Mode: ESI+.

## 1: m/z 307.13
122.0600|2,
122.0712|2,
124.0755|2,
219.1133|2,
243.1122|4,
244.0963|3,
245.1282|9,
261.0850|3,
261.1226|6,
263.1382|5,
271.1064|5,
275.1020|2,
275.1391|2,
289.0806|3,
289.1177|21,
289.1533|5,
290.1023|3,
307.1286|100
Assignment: Small ions: 124.0755 C7H10NO+, 122.0712 C6H8N3+, 122.0600 C7H8NO+. Observed at 2.1 min.

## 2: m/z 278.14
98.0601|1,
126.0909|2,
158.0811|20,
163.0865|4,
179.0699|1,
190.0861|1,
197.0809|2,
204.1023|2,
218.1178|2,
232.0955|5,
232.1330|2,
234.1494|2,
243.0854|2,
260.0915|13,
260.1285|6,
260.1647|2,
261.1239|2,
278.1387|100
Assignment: Small ions: 158.0811 C7H12NO3+, 126.0909 C7H12NO+, 98.0601 C5H8NO+. Observed at 2.1 min.

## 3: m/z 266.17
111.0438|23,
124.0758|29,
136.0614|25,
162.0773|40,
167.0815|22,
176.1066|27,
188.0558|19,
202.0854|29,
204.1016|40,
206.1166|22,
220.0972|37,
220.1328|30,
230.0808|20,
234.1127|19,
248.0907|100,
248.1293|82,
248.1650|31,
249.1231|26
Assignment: No confident match or formula. Observed at 2.1 min.
